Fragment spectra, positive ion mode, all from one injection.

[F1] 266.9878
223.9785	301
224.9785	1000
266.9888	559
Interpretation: Reads as inorganic or metal-containing ion. (p = 0.80). Eluted at 89.1 min.

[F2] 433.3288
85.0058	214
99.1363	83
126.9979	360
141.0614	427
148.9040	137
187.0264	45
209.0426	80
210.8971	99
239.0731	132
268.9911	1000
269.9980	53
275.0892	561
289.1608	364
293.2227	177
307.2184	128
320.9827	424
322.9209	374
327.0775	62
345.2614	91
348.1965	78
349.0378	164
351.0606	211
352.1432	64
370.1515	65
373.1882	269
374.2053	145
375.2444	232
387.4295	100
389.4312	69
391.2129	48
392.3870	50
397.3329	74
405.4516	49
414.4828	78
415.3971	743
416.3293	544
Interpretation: Ion formula probably C27H45O4+. Much of the strong signal is not assigned to this ion. Eluted at 89.8 min.

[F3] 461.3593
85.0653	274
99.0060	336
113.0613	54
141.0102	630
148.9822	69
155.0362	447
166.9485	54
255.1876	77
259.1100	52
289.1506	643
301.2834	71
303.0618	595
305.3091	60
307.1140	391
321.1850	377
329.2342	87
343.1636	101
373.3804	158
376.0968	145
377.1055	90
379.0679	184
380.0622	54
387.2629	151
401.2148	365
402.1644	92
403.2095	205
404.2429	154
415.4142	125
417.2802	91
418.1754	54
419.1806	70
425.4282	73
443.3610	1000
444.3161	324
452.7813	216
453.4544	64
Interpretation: Ion formula probably C29H49O4+. A better scan would help confirm this. Much of the strong signal is not assigned to this ion. Eluted at 89.2 min.

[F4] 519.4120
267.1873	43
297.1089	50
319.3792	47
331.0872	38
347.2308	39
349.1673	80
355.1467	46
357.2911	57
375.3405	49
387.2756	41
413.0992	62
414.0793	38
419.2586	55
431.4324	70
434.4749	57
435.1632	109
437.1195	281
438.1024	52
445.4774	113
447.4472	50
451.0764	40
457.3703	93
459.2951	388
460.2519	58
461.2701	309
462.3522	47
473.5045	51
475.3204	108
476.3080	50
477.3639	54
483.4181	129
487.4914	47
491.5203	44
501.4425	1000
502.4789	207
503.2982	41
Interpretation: Ion formula probably C31H55N2O4+. A better scan would help confirm this. Much of the strong signal is not assigned to this ion. Eluted at 89.9 min.

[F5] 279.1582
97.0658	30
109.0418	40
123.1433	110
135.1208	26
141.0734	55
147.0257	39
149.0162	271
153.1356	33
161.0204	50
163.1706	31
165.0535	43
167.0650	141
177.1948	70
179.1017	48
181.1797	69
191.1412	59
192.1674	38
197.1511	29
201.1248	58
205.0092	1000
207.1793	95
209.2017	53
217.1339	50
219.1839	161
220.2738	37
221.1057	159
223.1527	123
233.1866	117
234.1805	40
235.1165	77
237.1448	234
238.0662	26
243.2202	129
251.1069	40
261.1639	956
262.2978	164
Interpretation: Ion formula C16H23O4+; adduct and structure open. A better scan would help confirm this. Much of the strong signal is not assigned to this ion. Eluted at 89.3 min.

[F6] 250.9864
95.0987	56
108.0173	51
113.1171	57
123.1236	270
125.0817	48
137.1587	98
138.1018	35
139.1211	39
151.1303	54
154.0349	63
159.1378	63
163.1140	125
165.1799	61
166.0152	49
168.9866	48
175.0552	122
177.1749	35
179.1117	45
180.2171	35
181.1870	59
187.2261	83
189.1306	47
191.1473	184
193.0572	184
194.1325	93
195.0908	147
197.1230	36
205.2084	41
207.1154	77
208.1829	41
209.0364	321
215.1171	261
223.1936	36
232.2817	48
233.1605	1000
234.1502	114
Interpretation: Reads as inorganic or metal-containing ion. A better scan would help confirm this. (p = 0.78). Eluted at 89.7 min.

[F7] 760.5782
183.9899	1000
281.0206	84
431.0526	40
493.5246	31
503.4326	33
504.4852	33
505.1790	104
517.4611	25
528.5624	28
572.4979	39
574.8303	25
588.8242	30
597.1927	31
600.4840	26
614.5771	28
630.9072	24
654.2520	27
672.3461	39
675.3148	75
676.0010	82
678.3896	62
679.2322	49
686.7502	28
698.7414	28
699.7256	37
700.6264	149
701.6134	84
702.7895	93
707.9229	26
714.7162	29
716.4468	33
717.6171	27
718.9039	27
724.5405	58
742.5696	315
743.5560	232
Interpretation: Ion formula probably C42H83NO8P+. A better scan would help confirm this. Eluted at 89.4 min.

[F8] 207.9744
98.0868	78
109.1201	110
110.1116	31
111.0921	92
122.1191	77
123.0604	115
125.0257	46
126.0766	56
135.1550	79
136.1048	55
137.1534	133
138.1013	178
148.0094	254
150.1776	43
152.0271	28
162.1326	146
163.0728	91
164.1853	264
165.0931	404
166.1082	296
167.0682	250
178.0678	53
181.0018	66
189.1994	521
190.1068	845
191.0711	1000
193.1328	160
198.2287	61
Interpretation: Formula: undetermined. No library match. Eluted at 89.5 min.

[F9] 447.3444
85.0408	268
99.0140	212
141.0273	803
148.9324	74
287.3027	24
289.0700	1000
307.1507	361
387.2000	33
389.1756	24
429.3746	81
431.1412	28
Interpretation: Ion formula probably C28H47O4+. A better scan would help confirm this. Much of the strong signal is not assigned to this ion. Eluted at 89.6 min.

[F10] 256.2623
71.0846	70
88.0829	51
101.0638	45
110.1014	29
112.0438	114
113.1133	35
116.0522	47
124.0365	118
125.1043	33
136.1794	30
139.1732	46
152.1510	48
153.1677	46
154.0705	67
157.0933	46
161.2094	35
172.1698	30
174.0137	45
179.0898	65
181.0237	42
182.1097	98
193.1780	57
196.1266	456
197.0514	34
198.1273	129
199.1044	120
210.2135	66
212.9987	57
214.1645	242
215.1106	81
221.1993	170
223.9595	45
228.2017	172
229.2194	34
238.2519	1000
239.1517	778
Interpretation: Ion formula probably C16H34NO+. Much of the strong signal is not assigned to this ion. Eluted at 89.3 min.

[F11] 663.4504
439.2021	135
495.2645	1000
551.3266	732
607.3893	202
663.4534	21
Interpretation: [M+H]+ of C42H63O4P; best candidate, uncertain: Tris(2,4-di-tert-butylphenyl)phosphate, CC(C)(C)c1ccc(OP(=O)(Oc2ccc(C(C)(C)C)cc2C(C)(C)C)Oc2ccc(C(C)(C)C)cc2C(C)(C)C)c(C(C)(C)C)c1. Class: Organic phosphoric acids and derivatives. (p = 0.54). Eluted at 89.6 min.
Chance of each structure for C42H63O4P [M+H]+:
  Tris(2,4-di-tert-butylphenyl)phosphate, CC(C)(C)c1ccc(OP(=O)(Oc2ccc(C(C)(C)C)cc2C(C)(C)C)Oc2ccc(C(C)(C)C)cc2C(C)(C)C)c(C(C)(C)C)c1 0.54
  tris(3,5-ditert-butylphenyl) phosphate, CC(C)(C)c1cc(OP(=O)(Oc2cc(C(C)(C)C)cc(C(C)(C)C)c2)Oc2cc(C(C)(C)C)cc(C(C)(C)C)c2)cc(C(C)(C)C)c1 0.04
  not listed 0.42
Peak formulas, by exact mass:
  439.2021: C26H32O4P+
  495.2645: C30H40O4P+ (C12H24 lost)
  551.3266: C34H48O4P+ (C8H16 lost)
  607.3893: C38H56O4P+ (C4H8 lost)
  663.4534: C42H64O4P+ (precursor)

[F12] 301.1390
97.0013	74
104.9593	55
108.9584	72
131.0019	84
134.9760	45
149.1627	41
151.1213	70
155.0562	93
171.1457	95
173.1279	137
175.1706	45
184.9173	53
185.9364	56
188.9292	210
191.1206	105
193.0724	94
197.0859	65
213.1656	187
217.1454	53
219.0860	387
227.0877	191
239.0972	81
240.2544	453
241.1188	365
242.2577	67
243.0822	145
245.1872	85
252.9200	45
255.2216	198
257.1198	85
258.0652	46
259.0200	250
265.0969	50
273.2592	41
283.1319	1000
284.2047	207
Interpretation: Ion formula C16H22NaO4+; adduct and structure open. This ion alone may not settle the call. Much of the strong signal is not assigned to this ion. Eluted at 89.9 min.

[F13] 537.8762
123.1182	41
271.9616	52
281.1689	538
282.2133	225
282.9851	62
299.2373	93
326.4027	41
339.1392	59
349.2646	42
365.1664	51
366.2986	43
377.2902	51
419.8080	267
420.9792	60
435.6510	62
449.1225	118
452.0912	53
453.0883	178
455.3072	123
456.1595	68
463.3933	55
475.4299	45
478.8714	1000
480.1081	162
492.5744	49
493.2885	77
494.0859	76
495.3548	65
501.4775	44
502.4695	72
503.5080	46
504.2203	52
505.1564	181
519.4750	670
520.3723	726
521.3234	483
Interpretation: Reads as inorganic or metal-containing ion. A better scan would help confirm this. (p = 0.78). Eluted at 89.6 min.

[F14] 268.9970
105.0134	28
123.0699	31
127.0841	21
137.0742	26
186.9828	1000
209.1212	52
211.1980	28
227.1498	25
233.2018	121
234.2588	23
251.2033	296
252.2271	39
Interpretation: Likely salt cluster ion: C6H9O6Na4+. A better scan would help confirm this. (p = 0.95). Eluted at 90.1 min.

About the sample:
Species: Homo sapiens
MS platform: LTQ Orbitrap Velos
Study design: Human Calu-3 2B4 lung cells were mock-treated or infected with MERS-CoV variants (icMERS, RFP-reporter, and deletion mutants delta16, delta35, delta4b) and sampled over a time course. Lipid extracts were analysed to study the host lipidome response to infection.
Sample metadata: treatment: MERS-CoV expressing RFP infection; time: 7 hours; method: lipidomics, positive mode; material: Calu-3 2B4 cells
Study: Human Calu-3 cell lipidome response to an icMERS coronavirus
